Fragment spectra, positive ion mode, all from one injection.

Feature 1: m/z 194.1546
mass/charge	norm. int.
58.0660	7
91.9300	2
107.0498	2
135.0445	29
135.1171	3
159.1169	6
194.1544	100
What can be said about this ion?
C12H20NO+; most likely C12H19NO as [M+H]+. No structure assigned. Eluted at 6.4 min.

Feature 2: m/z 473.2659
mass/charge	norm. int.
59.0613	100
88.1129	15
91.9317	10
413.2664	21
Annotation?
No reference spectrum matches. Formula candidates: C26H37N2O6+ (80% of fragment height). By mass alone: 88.1129 C5H14N+, 59.0613 C2H7N2+. Eluted at 6.4 min.

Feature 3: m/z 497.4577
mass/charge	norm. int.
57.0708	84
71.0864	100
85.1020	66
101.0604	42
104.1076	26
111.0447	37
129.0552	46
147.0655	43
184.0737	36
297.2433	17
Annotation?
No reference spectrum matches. No formula scored well. By mass alone: 104.1076 C5H14NO+, 85.1020 C6H13+, 71.0864 C5H11+, 57.0708 C4H9+. Eluted at 6.4 min.

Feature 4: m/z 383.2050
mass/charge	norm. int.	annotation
59.0500	4	C3H7O+
59.0612	6
81.0707	25	C6H9+
91.9333	5
95.0862	5	C7H11+
103.0762	32	C5H11O2+
107.0499	4	C7H7O+
135.1168	4	C10H15+
327.1411	4	C14H24NaO7+ (C4H8 lost)
383.2049	100	C18H32NaO7+ precursor
What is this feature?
Likely Tributyl citrate, CCCCOC(=O)CC(O)(CC(=O)OCCCC)C(=O)OCCCC (C18H32O7, [M+Na]+). This scan alone may not settle the call. Estimated probability 0.74. Eluted at 6.5 min.
Possible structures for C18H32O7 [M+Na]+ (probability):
  0.74 Tributyl citrate, CCCCOC(=O)CC(O)(CC(=O)OCCCC)C(=O)OCCCC
  0.26 other

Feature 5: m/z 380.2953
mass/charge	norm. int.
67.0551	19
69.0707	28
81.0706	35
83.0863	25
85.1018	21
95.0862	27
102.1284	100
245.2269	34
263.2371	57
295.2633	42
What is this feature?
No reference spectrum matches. Formula candidates: C19H43NO4P+ (100% of fragment height). By mass alone: 102.1284 C6H16N+, 95.0862 C7H11+, 85.1018 C6H13+, 83.0863 C6H11+, 81.0706 C6H9+, 69.0707 C5H9+, 67.0551 C5H7+. Eluted at 6.5 min.

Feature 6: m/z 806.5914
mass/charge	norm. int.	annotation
60.0816	5	C3H10N+
86.0971	21	C5H12N+
91.9293	4
125.0004	11	C2H6O4P+
184.0737	100
756.5520	7	C42H79NO8P+ (CH6O2 lost)
Annotation?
A weak lead: PC 35:1;O2, C43H84NO10P, [M+H]+. Estimated probability 0.57. Eluted at 6.5 min.

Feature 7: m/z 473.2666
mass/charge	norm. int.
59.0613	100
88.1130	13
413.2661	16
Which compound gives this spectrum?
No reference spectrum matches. Formula candidates: C26H37N2O6+ (84% of fragment height). By mass alone: 88.1130 C5H14N+, 59.0613 C2H7N2+. Eluted at 6.5 min.

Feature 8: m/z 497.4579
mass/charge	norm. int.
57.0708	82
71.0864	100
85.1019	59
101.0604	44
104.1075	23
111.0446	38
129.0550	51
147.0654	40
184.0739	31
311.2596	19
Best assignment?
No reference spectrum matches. No formula scored well. By mass alone: 104.1075 C5H14NO+, 85.1019 C6H13+, 71.0864 C5H11+, 57.0708 C4H9+. Eluted at 6.6 min.

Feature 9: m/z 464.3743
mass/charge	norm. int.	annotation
57.0707	4	C4H9+
59.0613	18
74.0973	100	C4H12N+
88.1129	19	C5H14N+
91.9314	14
Identity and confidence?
Tentative composition C28H50NO4+. This scan alone may not settle the call. Estimated probability 0.83. Eluted at 6.7 min.

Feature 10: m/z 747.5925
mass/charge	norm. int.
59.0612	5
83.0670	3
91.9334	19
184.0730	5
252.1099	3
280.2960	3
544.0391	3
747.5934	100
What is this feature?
Tentative composition C42H84O8P+. This scan alone may not settle the call. Eluted at 6.7 min.

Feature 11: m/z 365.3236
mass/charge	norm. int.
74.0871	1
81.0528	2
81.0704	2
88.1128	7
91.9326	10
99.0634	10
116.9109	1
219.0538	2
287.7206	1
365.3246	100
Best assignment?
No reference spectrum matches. No formula scored well. By mass alone: 88.1128 C5H14N+, 81.0704 C6H9+. Eluted at 6.7 min.

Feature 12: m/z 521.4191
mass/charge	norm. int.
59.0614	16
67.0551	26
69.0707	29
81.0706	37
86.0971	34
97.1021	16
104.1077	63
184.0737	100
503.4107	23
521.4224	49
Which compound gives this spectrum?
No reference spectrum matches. No formula scored well. Precursor loses H2O to 503.4107. By mass alone: 104.1077 C5H14NO+, 97.1021 C7H13+, 86.0971 C5H12N+, 81.0706 C6H9+, 69.0707 C5H9+, 67.0551 C5H7+, 59.0614 C2H7N2+. Eluted at 6.7 min.

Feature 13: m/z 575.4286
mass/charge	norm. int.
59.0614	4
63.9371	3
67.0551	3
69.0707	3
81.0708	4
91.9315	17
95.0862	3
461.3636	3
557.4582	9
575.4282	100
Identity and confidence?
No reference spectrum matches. No formula scored well. By mass alone: 95.0862 C7H11+, 81.0708 C6H9+, 69.0707 C5H9+, 67.0551 C5H7+, 59.0614 C2H7N2+. Eluted at 6.8 min.

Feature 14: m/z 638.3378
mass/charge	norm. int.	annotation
57.0708	33	C4H9+
223.0522	88
241.0629	19	C11H14O4P+
271.2052	20	C19H27O+
279.1147	39
453.1228	30	C21H27O7P2+
509.1857	50	C25H35O7P2+
565.2479	19	C29H43O7P2+ (C4H11N lost)
621.3104	100	C33H51O7P2+ (NH3 lost)
622.3144	22
Best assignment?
Tentatively CC(C)(C)c1ccc(OP2OCC3(CO2)COP(=O)(Oc2ccc(C(C)(C)C)cc2C(C)(C)C)OC3)c(C(C)(C)C)c1 (C33H50O7P2, [M+NH4]+). Estimated probability 0.55. Eluted at 6.8 min.
Possible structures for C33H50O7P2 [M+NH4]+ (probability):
  0.55 CC(C)(C)c1ccc(OP2OCC3(CO2)COP(=O)(Oc2ccc(C(C)(C)C)cc2C(C)(C)C)OC3)c(C(C)(C)C)c1
  0.45 other

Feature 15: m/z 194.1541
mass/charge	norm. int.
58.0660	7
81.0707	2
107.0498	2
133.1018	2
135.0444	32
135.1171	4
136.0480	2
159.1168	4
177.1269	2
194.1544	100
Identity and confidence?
C12H20NO+; most likely C12H19NO as [M+H]+. No structure assigned. Eluted at 6.8 min.

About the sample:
Source: Homo sapiens
MS platform: Q-Exactive
Preparation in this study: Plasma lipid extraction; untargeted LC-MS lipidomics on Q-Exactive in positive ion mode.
Clinical group: early-stage lung cancer
Material: plasma
Method: positive mode LC-MS, Q-Exactive
Project: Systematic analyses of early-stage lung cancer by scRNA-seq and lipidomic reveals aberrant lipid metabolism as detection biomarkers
